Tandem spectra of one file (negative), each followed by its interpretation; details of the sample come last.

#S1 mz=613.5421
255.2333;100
Ion formula C37H73O6-; adduct and structure open. (p = 0.97). CE 27.5.
Peaks:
255.2333 C16H31O2-

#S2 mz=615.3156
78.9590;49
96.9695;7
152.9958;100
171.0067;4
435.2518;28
Losses from the precursor: C6H12O6 to 435.2518. Ranked ion formulas (unconfirmed): C27H52O13P- 0.88. If right, neutral C27H53O13P, [M-H]-. Under C27H52O13P-: fragment formulas: 435.2518 C21H40O7P-, 152.9958 C3H6O5P-, 96.9695 H2O4P-, 78.9590 O3P-. CE 27.5.

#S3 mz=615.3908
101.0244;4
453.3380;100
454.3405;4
Likely formula C36H56O8 ([M-H]-, ion C36H55O8-). Class: Prenol lipids. (p = 0.78). CE 27.5.
Peaks:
453.3380 C30H45O3-
Chance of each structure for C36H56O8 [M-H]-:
CC1(C)CCC2(C(=O)OC3OC(CO)C(O)C(O)C3O)CCC3(C)C(=CCC4C5(C)CCC(=O)C(C)(C)C5CCC43C)C2C1: 26%
none of these: 74%

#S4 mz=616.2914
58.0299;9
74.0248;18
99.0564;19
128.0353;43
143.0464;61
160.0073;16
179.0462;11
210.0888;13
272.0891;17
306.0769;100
Best ion formula, uncertain: C28H46N3O10S-. (p = 0.56). CE 27.5.
Peaks:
272.0891 C10H14N3O6-
210.0888 C9H12N3O3-
179.0462 C8H7N2O3-
160.0073 C5H6NO3S-
143.0464 C5H7N2O3-
128.0353 C5H6NO3-
99.0564 C4H7N2O-
74.0248 C2H4NO2-
58.0299 C2H4NO-

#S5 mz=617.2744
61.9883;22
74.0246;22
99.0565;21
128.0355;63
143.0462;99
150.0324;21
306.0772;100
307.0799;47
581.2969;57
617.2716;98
Losses from the precursor: HCl to 581.2969. Low-mass fragments fit 143.0462 C5H7N2O3-, 128.0355 C5H6NO3-, 99.0565 C4H7N2O-, 74.0246 C2H4NO2-. Possible markers: 74.0246 (glycinate). CE 27.5.

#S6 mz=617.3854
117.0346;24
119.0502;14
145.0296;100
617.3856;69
[M-H]- of C39H54O6; a weak lead is 3-O-E-p-coumaroyl alphitolic acid, C=C(C)C1CCC2(C(=O)O)CCC3(C)C(CCC4C5(C)CC(O)C(OC(=O)C=Cc6ccc(O)cc6)C(C)(C)C5CCC43C)C12 or something close to it. Class: Prenol lipids. (p = 0.66). CE 27.5.
Peaks:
617.3856 precursor
145.0296 C9H5O2-
119.0502 C8H7O-
117.0346 C8H5O-
Chance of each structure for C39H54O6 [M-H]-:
3-O-cis-Coumaroylmaslinic acid, CC1(C)CCC2(C(=O)O)CCC3(C)C(=CCC4C5(C)CC(O)C(OC(=O)C=Cc6ccc(O)cc6)C(C)(C)C5CCC43C)C2C1: 10%
CC1CCC2(C(=O)O)CCC3(C)C(=CCC4C5(C)CC(O)C(OC(=O)C=Cc6ccc(O)cc6)C(C)(C)C5CCC43C)C2C1C: 5%
3-O-E-p-coumaroyl alphitolic acid, C=C(C)C1CCC2(C(=O)O)CCC3(C)C(CCC4C5(C)CC(O)C(OC(=O)C=Cc6ccc(O)cc6)C(C)(C)C5CCC43C)C12: 5%
CC1CC(C(=O)O)C2CCC3(C)C(=CCC4C5(C)CC(O)C(OC(=O)C=Cc6ccc(O)cc6)C(C)(C)C5CCC43C)C2C1C: 4%
none of these: 76%

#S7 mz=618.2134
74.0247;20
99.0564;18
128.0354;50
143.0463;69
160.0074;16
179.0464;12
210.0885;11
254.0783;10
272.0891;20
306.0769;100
Best ion formula, uncertain: C29H36N3O10S-. Class: Carboxylic acids and derivatives. (p = 0.58). CE 27.5.
Peaks:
272.0891 C10H14N3O6-
254.0783 C10H12N3O5-
210.0885 C9H12N3O3-
179.0464 C8H7N2O3-
160.0074 C5H6NO3S-
143.0463 C5H7N2O3-
128.0354 C5H6NO3-
99.0564 C4H7N2O-
74.0247 C2H4NO2-

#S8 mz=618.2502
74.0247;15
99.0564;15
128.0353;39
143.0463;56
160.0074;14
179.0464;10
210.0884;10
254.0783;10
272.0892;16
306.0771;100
Low-mass fragments fit 143.0463 C5H7N2O3-, 128.0353 C5H6NO3-, 99.0564 C4H7N2O-, 74.0247 C2H4NO2-. Possible markers: 74.0247 (glycinate). CE 27.5.

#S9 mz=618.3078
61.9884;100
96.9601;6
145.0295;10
Ranked ion formulas (unconfirmed): C26H53NO11PS- 0.85. Under C26H53NO11PS-: fragment formulas: 145.0295 C9H5O2-, 96.9601 HO4S-. CE 27.5.

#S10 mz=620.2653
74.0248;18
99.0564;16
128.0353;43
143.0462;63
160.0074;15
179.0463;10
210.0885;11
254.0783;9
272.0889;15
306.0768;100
Low-mass fragments fit 143.0462 C5H7N2O3-, 128.0353 C5H6NO3-, 99.0564 C4H7N2O-, 74.0248 C2H4NO2-. Possible markers: 74.0248 (glycinate). CE 27.5.

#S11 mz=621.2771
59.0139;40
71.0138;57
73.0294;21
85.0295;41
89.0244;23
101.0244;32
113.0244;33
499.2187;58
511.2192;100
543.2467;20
Best ion formula, uncertain: C28H45O15-. (p = 0.59). CE 27.5.
Peaks:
511.2192 C25H35O11-
499.2187 C24H35O11-
113.0244 C5H5O3-
101.0244 C4H5O3-
89.0244 C3H5O3-
85.0295 C4H5O2-
73.0294 C3H5O2-
71.0138 C3H3O2-
59.0139 C2H3O2-

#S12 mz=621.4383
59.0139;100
Low-mass fragments fit 59.0139 C2H3O2-. Ranked ion formulas (unconfirmed): C36H61O8- 0.26. CE 27.5.

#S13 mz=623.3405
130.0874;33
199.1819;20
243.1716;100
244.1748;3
Low-mass fragments fit 130.0874 C6H12NO2-. CE 27.5.

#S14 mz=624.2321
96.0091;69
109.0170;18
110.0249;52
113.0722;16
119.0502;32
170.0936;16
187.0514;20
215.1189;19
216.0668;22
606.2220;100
Losses from the precursor: H2O to 606.2220. Low-mass fragments fit 113.0722 C5H9N2O-, 110.0249 C5H4NO2-, 96.0091 C4H2NO2-. CE 27.5.

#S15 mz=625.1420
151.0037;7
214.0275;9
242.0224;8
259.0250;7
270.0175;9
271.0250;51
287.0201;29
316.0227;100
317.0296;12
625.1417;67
[M-H]- of C27H30O17; a weak lead is myricetin 3-O-[beta-glucosyl-(1->2)-rhamnoside], CC1OC(Oc2c(-c3cc(O)c(O)c(O)c3)oc3cc(O)cc(O)c3c2=O)C(OC2OC(CO)C(O)C(O)C2O)C(O)C1O or something close to it. Class: Flavonoids. (p = 0.53). CE 27.5.
Peaks:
625.1417 precursor
317.0296 C15H9O8-
316.0227 C15H8O8-•
259.0250 C13H7O6-
Chance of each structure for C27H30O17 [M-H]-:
myricetin 3-O-[beta-glucosyl-(1->2)-rhamnoside], CC1OC(Oc2c(-c3cc(O)c(O)c(O)c3)oc3cc(O)cc(O)c3c2=O)C(OC2OC(CO)C(O)C(O)C2O)C(O)C1O: 23%
myricetin-3-rutinoside, CC1OC(OCC2OC(Oc3c(-c4cc(O)c(O)c(O)c4)oc4cc(O)cc(O)c4c3=O)C(O)C(O)C2O)C(O)C(O)C1O: 13%
CC1OC(Oc2c(-c3cc(O)c(O)c(O)c3)oc3cc(O)cc(O)c3c2=O)C(O)C(OC2OC(CO)C(O)C(O)C2O)C1O: 5%
none of these: 59%

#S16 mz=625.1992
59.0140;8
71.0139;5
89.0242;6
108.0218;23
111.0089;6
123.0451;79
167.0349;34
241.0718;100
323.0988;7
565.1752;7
Best ion formula, uncertain: C25H37O18-. (p = 0.83). CE 27.5.
Peaks:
565.1752 C23H33O16-
323.0988 C12H19O10-
241.0718 C11H13O6-
167.0349 C8H7O4-
123.0451 C7H7O2-
111.0089 C5H3O3-
108.0218 C6H4O2-•
89.0242 C3H5O3-
71.0139 C3H3O2-
59.0140 C2H3O2-

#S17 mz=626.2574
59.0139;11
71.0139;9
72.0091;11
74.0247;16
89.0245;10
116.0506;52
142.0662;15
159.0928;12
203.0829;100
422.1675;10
Low-mass fragments fit 159.0928 C10H11N2-, 142.0662 C10H8N-, 116.0506 C8H6N-, 89.0245 C3H5O3-, 74.0247 C2H4NO2-, 72.0091 C2H2NO2-, 71.0139 C3H3O2-, 59.0139 C2H3O2-. Possible markers: 74.0247 (glycinate). Ranked ion formulas (unconfirmed): C29H36N7O9- 0.15. CE 27.5.

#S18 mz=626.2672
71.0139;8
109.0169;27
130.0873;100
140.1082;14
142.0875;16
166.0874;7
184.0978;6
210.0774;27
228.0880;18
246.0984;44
Ranked ion formulas (unconfirmed): C26H44NO16- 0.88. Under C26H44NO16-: fragment formulas: 246.0984 C10H16NO6-, 228.0880 C10H14NO5-, 210.0774 C10H12NO4-, 184.0978 C9H14NO3-, 166.0874 C9H12NO2-, 142.0875 C7H12NO2-, 140.1082 C8H14NO-, 130.0873 C6H12NO2-, 71.0139 C3H3O2-. CE 27.5.

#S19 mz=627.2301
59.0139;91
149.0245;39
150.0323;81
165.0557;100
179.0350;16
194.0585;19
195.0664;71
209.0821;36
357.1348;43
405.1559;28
[M+CH3COO]- of C27H36O13; a weak lead is Citrusin B, COc1cc(C(O)C(CO)Oc2c(OC)cc(C=CCO)cc2OC)ccc1OC1OC(CO)C(O)C(O)C1O or something close to it. Class: Lignan glycosides. (p = 0.52). CE 27.5.
Peaks:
405.1559 C21H25O8-
357.1348 C20H21O6-
209.0821 C11H13O4-
195.0664 C10H11O4-
194.0585 C10H10O4-•
179.0350 C9H7O4-
165.0557 C9H9O3-
150.0323 C8H6O3-•
149.0245 C8H5O3-
59.0139 C2H3O2-
Chance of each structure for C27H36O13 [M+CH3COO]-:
Citrusin B, COc1cc(C(O)C(CO)Oc2c(OC)cc(C=CCO)cc2OC)ccc1OC1OC(CO)C(O)C(O)C1O: 38%
none of these: 62%

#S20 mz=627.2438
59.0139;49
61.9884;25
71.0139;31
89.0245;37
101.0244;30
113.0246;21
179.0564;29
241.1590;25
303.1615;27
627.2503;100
Low-mass fragments fit 113.0246 C5H5O3-, 101.0244 C4H5O3-, 89.0245 C3H5O3-, 71.0139 C3H3O2-, 59.0139 C2H3O2-. Possible markers: 113.0246 (hexuronic acid or hexose fragment), 89.0245 (lactate). CE 27.5.

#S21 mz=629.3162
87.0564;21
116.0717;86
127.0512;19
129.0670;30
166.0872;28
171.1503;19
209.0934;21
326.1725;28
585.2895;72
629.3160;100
Low-mass fragments fit 171.1503 C9H19N2O-, 166.0872 C9H12NO2-, 129.0670 C5H9N2O2-, 127.0512 C5H7N2O2-, 116.0717 C5H10NO2-, 87.0564 C3H7N2O-. Ranked ion formulas (unconfirmed): C27H45N6O11- 0.09. CE 27.5.

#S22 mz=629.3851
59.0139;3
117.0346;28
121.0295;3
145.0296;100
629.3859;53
Best ion formula, uncertain: C40H53O6-. (p = 0.68). CE 27.5.
Peaks:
629.3859 precursor
145.0296 C9H5O2-
117.0346 C8H5O-

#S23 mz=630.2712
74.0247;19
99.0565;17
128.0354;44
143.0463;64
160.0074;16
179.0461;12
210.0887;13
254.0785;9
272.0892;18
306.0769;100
Likely formula C28H45N3O11S ([M-H]-, ion C28H44N3O11S-). Class: Carboxylic acids and derivatives. (p = 0.81). CE 27.5.
Peaks:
272.0892 C10H14N3O6-
254.0785 C10H12N3O5-
210.0887 C9H12N3O3-
179.0461 C8H7N2O3-
160.0074 C5H6NO3S-
143.0463 C5H7N2O3-
128.0354 C5H6NO3-
99.0565 C4H7N2O-
74.0247 C2H4NO2-

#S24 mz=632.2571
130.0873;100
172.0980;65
Low-mass fragments fit 172.0980 C8H14NO3-, 130.0873 C6H12NO2-. Ranked ion formulas (unconfirmed): C28H42NO15- 0.47. CE 27.5.

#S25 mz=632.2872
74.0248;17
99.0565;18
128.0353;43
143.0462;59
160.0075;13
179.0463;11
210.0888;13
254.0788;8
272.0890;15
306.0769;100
Low-mass fragments fit 143.0462 C5H7N2O3-, 128.0353 C5H6NO3-, 99.0565 C4H7N2O-, 74.0248 C2H4NO2-. Possible markers: 74.0248 (glycinate). CE 27.5.

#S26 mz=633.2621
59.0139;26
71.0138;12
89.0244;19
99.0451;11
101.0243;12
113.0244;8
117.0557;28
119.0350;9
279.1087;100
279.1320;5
Low-mass fragments fit 119.0350 C4H7O4-, 117.0557 C5H9O3-, 113.0244 C5H5O3-, 101.0243 C4H5O3-, 99.0451 C5H7O2-, 89.0244 C3H5O3-, 71.0138 C3H3O2-, 59.0139 C2H3O2-. Possible markers: 89.0244 (lactate). Ranked ion formulas (unconfirmed): C26H41N4O14- 0.45. CE 27.5.

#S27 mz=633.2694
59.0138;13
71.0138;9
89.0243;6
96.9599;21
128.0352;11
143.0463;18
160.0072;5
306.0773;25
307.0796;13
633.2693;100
Low-mass fragments fit 143.0463 C5H7N2O3-, 128.0352 C5H6NO3-, 89.0243 C3H5O3-, 71.0138 C3H3O2-, 59.0138 C2H3O2-. Possible markers: 89.0243 (lactate). CE 27.5.

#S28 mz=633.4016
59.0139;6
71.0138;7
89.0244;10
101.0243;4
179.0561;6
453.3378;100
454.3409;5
Losses from the precursor: C6H12O6 to 453.3378. Ranked ion formulas (unconfirmed): C36H57O9- 0.61. If right, neutral C36H58O9, [M-H]-. Under C36H57O9-: main product ions: 453.3378 C30H45O3-, 179.0561 C6H11O6-, 101.0243 C4H5O3-, 89.0244 C3H5O3-, 71.0138 C3H3O2-, 59.0139 C2H3O2-. CE 27.5.

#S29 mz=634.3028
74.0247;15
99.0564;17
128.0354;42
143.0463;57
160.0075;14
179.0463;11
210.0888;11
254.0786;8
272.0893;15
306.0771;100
Low-mass fragments fit 143.0463 C5H7N2O3-, 128.0354 C5H6NO3-, 99.0564 C4H7N2O-, 74.0247 C2H4NO2-. Possible markers: 74.0247 (glycinate). CE 27.5.

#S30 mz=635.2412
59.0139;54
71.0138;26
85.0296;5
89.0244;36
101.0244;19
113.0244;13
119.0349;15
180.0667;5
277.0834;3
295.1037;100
Low-mass fragments fit 119.0349 C4H7O4-, 113.0244 C5H5O3-, 101.0244 C4H5O3-, 89.0244 C3H5O3-, 71.0138 C3H3O2-, 59.0139 C2H3O2-. Possible markers: 89.0244 (lactate). Ranked ion formulas (unconfirmed): C25H39N4O15- 0.23. CE 27.5.

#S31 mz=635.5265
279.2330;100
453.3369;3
Best ion formula, uncertain: C39H71O6-. Class: Glycerolipids. (p = 0.81). CE 27.5.
Peaks:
279.2330 C18H31O2-

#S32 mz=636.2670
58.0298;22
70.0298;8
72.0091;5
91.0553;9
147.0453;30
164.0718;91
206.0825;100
Low-mass fragments fit 91.0553 C7H7-, 70.0298 C3H4NO-, 58.0298 C2H4NO-. Ranked ion formulas (unconfirmed): C31H42NO13- 0.45. CE 27.5.

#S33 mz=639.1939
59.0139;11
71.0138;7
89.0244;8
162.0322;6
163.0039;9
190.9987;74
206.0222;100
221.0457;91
Best ion formula, uncertain: C29H35O16-. (p = 0.87). CE 27.5.
Peaks:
221.0457 C11H9O5-
206.0222 C10H6O5-•
89.0244 C3H5O3-
71.0138 C3H3O2-
59.0139 C2H3O2-

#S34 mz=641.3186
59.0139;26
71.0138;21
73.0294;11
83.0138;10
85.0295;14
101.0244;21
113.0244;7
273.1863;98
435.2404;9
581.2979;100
Best ion formula, uncertain: C32H49O13-. (p = 0.79). CE 27.5.
Peaks:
581.2979 C30H45O11-
273.1863 C18H25O2-
113.0244 C5H5O3-
101.0244 C4H5O3-
85.0295 C4H5O2-
83.0138 C4H3O2-
73.0294 C3H5O2-
71.0138 C3H3O2-
59.0139 C2H3O2-

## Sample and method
Organism listed for the study: Manihot esculenta
MS platform: Q Exactive
Title: Reference metabolome of Manihot esculenta, several tissues, redundant spectra removed
